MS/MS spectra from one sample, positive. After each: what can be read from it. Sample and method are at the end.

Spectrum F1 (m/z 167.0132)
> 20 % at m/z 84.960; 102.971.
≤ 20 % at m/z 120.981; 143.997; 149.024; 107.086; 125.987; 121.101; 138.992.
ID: Likely inorganic or metal-containing ion. Elutes at 38 s.

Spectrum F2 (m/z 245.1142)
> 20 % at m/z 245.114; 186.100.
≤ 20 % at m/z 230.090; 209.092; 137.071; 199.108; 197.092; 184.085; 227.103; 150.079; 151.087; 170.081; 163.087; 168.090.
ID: [M+H]+ of C10H16N2O5, probably Palythine, COC1=C(NCC(=O)O)CC(O)(CO)CC1=N. Likely class: Carboxylic acids and derivatives. Elutes at 39 s.
Assigned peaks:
  245.114 precursor
  230.090 C9H14N2O5+•
  227.103 C10H15N2O4+
  209.092 C10H13N2O3+
  199.108 C9H15N2O3+
  197.092 C9H13N2O3+
  151.087 C8H11N2O+
  137.071 C7H9N2O+
Possible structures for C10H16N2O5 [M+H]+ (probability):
  Palythine, COC1=C(NCC(=O)O)CC(O)(CO)CC1=N: 79%
  not listed: 21%

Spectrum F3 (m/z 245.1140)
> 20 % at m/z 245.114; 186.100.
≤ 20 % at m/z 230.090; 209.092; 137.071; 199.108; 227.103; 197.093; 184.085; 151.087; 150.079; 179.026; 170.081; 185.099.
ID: [M+H]+ of C10H16N2O5, probably Palythine, COC1=C(NCC(=O)O)CC(O)(CO)CC1=N. Likely class: Carboxylic acids and derivatives. Elutes at 46 s.
Assigned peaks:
  245.114 precursor
  230.090 C9H14N2O5+•
  227.103 C10H15N2O4+
  209.092 C10H13N2O3+
  199.108 C9H15N2O3+
  197.093 C9H13N2O3+
  151.087 C8H11N2O+
  137.071 C7H9N2O+
Possible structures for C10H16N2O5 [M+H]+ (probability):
  Palythine, COC1=C(NCC(=O)O)CC(O)(CO)CC1=N: 79%
  not listed: 21%

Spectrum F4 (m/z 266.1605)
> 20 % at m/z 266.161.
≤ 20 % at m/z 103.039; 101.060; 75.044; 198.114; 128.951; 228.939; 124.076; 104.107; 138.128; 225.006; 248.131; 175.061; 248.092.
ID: Tentative formulas, best first: C11H24NO6+ (score 0.23, explains 47%). Neutral losses: C6H10O5 to 104.107. Low-mass fragments fit 104.107 C5H14NO+, 103.039 C4H7O3+, 101.060 C5H9O2+, 75.044 C3H7O2+. Possible markers: 104.107 (choline). Elutes at 48 s.

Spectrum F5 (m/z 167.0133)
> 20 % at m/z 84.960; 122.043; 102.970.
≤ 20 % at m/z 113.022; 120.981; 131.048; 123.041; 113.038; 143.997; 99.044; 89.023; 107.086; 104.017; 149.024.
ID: Probably not a sample metabolite as such: calcium adduct ion, CaC5H7N2O2+. This scan alone may not settle the call. Elutes at 48 s.

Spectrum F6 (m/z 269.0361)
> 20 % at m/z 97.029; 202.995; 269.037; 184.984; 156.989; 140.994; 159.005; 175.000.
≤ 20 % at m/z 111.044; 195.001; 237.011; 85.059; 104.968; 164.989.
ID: No annotation. Elutes at 52 s.

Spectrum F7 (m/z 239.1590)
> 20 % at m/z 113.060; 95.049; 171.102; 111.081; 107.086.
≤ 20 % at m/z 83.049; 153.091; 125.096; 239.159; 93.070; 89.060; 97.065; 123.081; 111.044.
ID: Low-mass fragments fit 107.086 C8H11+, 93.070 C7H9+, 89.060 C4H9O2+. Elutes at 55 s.

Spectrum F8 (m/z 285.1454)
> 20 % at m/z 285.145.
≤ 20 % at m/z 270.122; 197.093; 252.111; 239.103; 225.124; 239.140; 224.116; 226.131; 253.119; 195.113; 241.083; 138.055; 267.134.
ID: [M+H]+ of C13H20N2O5, probably Palythene, CC=CNC1=C(OC)C(=NCC(=O)O)CC(O)(CO)C1. Elutes at 56 s.
Assigned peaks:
  285.145 precursor
  270.122 C12H18N2O5+•
  267.134 C13H19N2O4+
  253.119 C12H17N2O4+
  252.111 C12H16N2O4+•
  241.083 C10H13N2O5+
  239.140 C12H19N2O3+
  239.103 C11H15N2O4+
  226.131 C11H18N2O3+•
  225.124 C11H17N2O3+
  224.116 C11H16N2O3+•
  197.093 C9H13N2O3+
  195.113 C10H15N2O2+
  138.055 C7H8NO2+
Possible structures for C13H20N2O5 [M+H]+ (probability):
  Palythene, CC=CNC1=C(OC)C(=NCC(=O)O)CC(O)(CO)C1: 76%
  not listed: 24%

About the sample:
Source given for the study: environmental samples
MS platform: Q Exactive
Sample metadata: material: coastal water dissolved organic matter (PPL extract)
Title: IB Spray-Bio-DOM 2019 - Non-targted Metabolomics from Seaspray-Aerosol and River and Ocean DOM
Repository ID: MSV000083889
